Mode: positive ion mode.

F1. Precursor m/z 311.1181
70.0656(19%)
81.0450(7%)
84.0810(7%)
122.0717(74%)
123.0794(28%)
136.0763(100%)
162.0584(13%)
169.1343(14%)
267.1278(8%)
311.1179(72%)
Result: Best ion formula, uncertain: C13H19N4O3S+. Confidence 0.52. Eluted at 56 s.
Peak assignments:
- 70.0656: C4H8N+
- 81.0450: C4H5N2+
- 84.0810: C5H10N+
- 122.0717: C6H8N3+ loss of C7H11NO3S
- 123.0794: C6H9N3+•
- 136.0763: C8H10NO+ loss of C5H9N3O2S
- 162.0584: C6H12NO2S+ loss of C7H7N3O
- 169.1343: C9H17N2O+ loss of C4H2N2O2S
- 267.1278: C12H19N4OS+ loss of CO2
- 311.1179: precursor

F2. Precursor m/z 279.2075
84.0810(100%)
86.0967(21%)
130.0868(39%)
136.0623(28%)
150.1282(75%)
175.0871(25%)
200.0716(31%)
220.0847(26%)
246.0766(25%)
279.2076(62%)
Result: Best ion formula, uncertain: C16H27N2O2+. Confidence 0.54. Eluted at 62 s.
Peak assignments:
- 84.0810: C5H10N+ loss of C11H17NO2
- 86.0967: C5H12N+ loss of C11H15NO2
- 130.0868: C6H12NO2+ loss of C10H15N
- 150.1282: C10H16N+ loss of C6H11NO2
- 279.2076: precursor

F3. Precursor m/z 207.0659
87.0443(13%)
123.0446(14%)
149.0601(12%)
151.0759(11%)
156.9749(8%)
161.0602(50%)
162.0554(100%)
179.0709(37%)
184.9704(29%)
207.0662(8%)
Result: Ion formula C11H11O4+; adduct and structure open. A better scan would help confirm this. Confidence 0.98. Eluted at 108 s.
Peak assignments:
- 87.0443: C4H7O2+ loss of C7H4O2
- 123.0446: C7H7O2+ loss of C4H4O2
- 149.0601: C9H9O2+ loss of C2H2O2
- 151.0759: C9H11O2+ loss of C2O2
- 161.0602: C10H9O2+ loss of CH2O2
- 179.0709: C10H11O3+ loss of CO
- 207.0662: precursor

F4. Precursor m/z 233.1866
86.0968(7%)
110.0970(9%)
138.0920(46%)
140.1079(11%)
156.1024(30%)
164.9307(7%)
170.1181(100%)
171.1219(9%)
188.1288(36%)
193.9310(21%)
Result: C11H25N2O3+; most likely C11H21NO3 as [M+NH4]+. No structure assigned. Confidence 0.79. Eluted at 135 s.
Peak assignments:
- 86.0968: C5H12N+ loss of C6H13NO3
- 110.0970: C7H12N+ loss of C4H13NO3
- 138.0920: C8H12NO+ loss of C3H13NO2
- 140.1079: C8H14NO+ loss of C3H11NO2
- 156.1024: C8H14NO2+ loss of C3H11NO
- 170.1181: C9H16NO2+ loss of C2H9NO
- 188.1288: C9H18NO3+ loss of C2H7N

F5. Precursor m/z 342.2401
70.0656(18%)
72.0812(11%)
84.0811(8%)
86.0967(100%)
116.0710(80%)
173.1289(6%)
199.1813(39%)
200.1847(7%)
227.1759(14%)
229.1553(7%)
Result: [M+H]+ of C17H31N3O4; a weak lead is Ile-Ile-Pro, CCC(C)C(N)C(=O)NC(C(=O)N1CCCC1C(=O)O)C(C)CC or something close to it. Likely class: Carboxylic acids and derivatives. Confidence 0.52. Eluted at 143 s.
Candidates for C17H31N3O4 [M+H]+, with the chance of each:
- Ile-Ile-Pro, CCC(C)C(N)C(=O)NC(C(=O)N1CCCC1C(=O)O)C(C)CC 0.25
- Ile-Leu-Pro, CCC(C)C(N)C(=O)NC(CC(C)C)C(=O)N1CCCC1C(=O)O 0.08
- Leu-Ile-Pro, CCC(C)C(NC(=O)C(N)CC(C)C)C(=O)N1CCCC1C(=O)O 0.05
- Leu-Leu-Pro, CC(C)CC(N)C(=O)NC(CC(C)C)C(=O)N1CCCC1C(=O)O 0.05
- other 0.57
Peak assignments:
- 70.0656: C4H8N+
- 72.0812: C4H10N+
- 84.0811: C5H10N+
- 86.0967: C5H12N+
- 116.0710: C5H10NO2+
- 173.1289: C8H17N2O2+ loss of C9H15NO2
- 199.1813: C11H23N2O+ loss of C6H9NO3
- 227.1759: C12H23N2O2+ loss of C5H9NO2
- 229.1553: C11H21N2O3+ loss of C6H11NO

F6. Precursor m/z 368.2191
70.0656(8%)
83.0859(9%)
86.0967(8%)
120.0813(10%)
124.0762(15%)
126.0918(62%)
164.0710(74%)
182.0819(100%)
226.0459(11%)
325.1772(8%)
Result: Best ion formula, uncertain: C18H30N3O5+. This ion alone may not settle the call. Confidence 0.67. Eluted at 162 s.
Peak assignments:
- 70.0656: C4H8N+
- 83.0859: C6H11+
- 86.0967: C5H12N+
- 120.0813: C8H10N+
- 124.0762: C7H10NO+
- 126.0918: C7H12NO+
- 164.0710: C9H10NO2+
- 182.0819: C9H12NO3+ loss of C9H18N2O2
- 226.0459: C8H8N3O5+ loss of C10H22
- 325.1772: C16H25N2O5+ loss of C2H5N

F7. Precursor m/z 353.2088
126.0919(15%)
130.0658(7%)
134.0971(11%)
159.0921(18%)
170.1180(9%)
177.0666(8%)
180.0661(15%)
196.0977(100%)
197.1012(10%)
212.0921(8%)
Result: Formula candidates: C18H29N2O5+, score 0.79. The first would be C18H28N2O5 as [M+H]+. Under C18H29N2O5+: peaks explained: 212.0921 C10H14NO4+, 196.0977 C10H14NO3+, 180.0661 C9H10NO3+, 177.0666 C9H9N2O2+, 170.1180 C9H16NO2+, 159.0921 C10H11N2+, 134.0971 C9H12N+, 130.0658 C9H8N+, 126.0919 C7H12NO+. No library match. Eluted at 178 s.

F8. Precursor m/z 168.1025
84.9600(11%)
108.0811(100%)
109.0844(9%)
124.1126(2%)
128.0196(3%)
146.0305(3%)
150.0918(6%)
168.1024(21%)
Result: C9H14NO2+; most likely C9H13NO2 as [M+H]+. No structure assigned. Confidence 0.89. Eluted at 187 s.
Peak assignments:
- 108.0811: C7H10N+ loss of C2H4O2
- 150.0918: C9H12NO+ loss of H2O
- 168.1024: precursor

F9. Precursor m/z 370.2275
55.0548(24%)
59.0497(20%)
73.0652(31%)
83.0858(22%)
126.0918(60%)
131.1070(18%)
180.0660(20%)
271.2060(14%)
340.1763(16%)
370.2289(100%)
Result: By mass alone: 131.1070 C7H15O2+, 126.0918 C7H12NO+, 83.0858 C6H11+, 73.0652 C4H9O+, 59.0497 C3H7O+, 55.0548 C4H7+. Formula: undetermined. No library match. Eluted at 199 s.

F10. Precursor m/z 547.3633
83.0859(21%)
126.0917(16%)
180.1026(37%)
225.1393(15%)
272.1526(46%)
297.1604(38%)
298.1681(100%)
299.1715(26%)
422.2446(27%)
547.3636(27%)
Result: By mass alone: 126.0917 C7H12NO+, 83.0859 C6H11+. Formula: undetermined. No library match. Eluted at 214 s.

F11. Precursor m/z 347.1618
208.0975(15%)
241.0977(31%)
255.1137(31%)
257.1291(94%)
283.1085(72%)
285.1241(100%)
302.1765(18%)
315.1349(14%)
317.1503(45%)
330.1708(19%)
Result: Best ion formula, uncertain: C18H23N2O5+. Confidence 0.76. Eluted at 218 s.
Peak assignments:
- 208.0975: C11H14NO3+ loss of C7H9NO2
- 241.0977: C14H13N2O2+ loss of C4H10O3
- 255.1137: C15H15N2O2+ loss of C3H8O3
- 257.1291: C15H17N2O2+ loss of C3H6O3
- 283.1085: C16H15N2O3+ loss of C2H8O2
- 285.1241: C16H17N2O3+ loss of C2H6O2
- 315.1349: C17H19N2O4+ loss of CH4O
- 317.1503: C17H21N2O4+ loss of CH2O

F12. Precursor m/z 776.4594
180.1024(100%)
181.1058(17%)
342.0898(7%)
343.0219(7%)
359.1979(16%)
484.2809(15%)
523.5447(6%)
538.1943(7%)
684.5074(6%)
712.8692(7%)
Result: Formula: undetermined. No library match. Eluted at 266 s.

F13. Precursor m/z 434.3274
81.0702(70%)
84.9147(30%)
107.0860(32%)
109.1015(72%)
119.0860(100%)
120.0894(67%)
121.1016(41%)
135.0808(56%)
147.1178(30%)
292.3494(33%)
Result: Best ion formula, uncertain: C26H44NO4+. Confidence 0.77. Eluted at 284 s.
Peak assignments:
- 81.0702: C6H9+
- 107.0860: C8H11+
- 109.1015: C8H13+
- 119.0860: C9H11+
- 121.1016: C9H13+
- 135.0808: C9H11O+
- 147.1178: C11H15+

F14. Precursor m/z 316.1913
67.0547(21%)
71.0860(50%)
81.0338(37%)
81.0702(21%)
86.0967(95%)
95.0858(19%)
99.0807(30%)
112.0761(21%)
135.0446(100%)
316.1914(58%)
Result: Best ion formula, uncertain: C19H26NO3+. The call may need more than this one scan. Confidence 0.57. Eluted at 305 s.
Peak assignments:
- 67.0547: C5H7+
- 71.0860: C5H11+
- 81.0338: C5H5O+
- 81.0702: C6H9+
- 86.0967: C5H12N+
- 95.0858: C7H11+
- 99.0807: C6H11O+
- 112.0761: C6H10NO+
- 135.0446: C8H7O2+ loss of C11H19NO
- 316.1914: precursor

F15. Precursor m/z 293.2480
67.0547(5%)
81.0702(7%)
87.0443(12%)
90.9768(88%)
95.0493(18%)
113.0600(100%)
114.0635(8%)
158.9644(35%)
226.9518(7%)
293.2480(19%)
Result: Best ion formula, uncertain: C19H33O2+. Confidence 0.81. Eluted at 350 s.
Peak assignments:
- 67.0547: C5H7+
- 81.0702: C6H9+
- 87.0443: C4H7O2+
- 95.0493: C6H7O+ loss of C13H26O
- 113.0600: C6H9O2+ loss of C13H24
- 293.2480: precursor

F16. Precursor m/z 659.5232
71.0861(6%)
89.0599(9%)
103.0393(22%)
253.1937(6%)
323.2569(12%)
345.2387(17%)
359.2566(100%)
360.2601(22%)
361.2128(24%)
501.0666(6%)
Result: By mass alone: 103.0393 C4H7O3+, 89.0599 C4H9O2+, 71.0861 C5H11+. Formula: undetermined. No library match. Eluted at 358 s.

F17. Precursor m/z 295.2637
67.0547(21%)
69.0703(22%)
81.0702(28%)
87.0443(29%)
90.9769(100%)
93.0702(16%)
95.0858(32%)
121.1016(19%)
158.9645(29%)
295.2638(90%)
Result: Ion formula C19H35O2+; adduct and structure open. Likely class: Fatty Acyls. Confidence 1.00. Eluted at 360 s.
Peak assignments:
- 67.0547: C5H7+
- 69.0703: C5H9+
- 81.0702: C6H9+
- 87.0443: C4H7O2+
- 93.0702: C7H9+
- 95.0858: C7H11+
- 121.1016: C9H13+ loss of C10H22O2
- 295.2638: precursor

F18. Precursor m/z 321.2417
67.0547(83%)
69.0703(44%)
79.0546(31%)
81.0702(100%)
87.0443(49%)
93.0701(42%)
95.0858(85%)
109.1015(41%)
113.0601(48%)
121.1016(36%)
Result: Best ion formula, uncertain: C18H34NaO3+. Confidence 0.78. Eluted at 375 s.
Peak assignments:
- 67.0547: C5H7+
- 69.0703: C5H9+
- 79.0546: C6H7+
- 81.0702: C6H9+
- 87.0443: C4H7O2+
- 93.0701: C7H9+
- 95.0858: C7H11+
- 109.1015: C8H13+
- 113.0601: C6H9O2+
- 121.1016: C9H13+

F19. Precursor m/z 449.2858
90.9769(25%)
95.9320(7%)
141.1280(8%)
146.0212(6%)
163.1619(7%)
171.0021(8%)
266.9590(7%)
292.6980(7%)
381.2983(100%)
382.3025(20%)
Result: By mass alone: 141.1280 C9H17O+. Formula candidates: C21H41N2O8+, score 0.09. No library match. Eluted at 414 s.

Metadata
Sample origin: Homo sapiens
MS platform: Q Exactive
Sample metadata: treatment: omnivore diet; material form: aqueous; method: Q Exactive, C18 reverse phase, positive mode; material: feces; extract: methanol-water (1:1)
Data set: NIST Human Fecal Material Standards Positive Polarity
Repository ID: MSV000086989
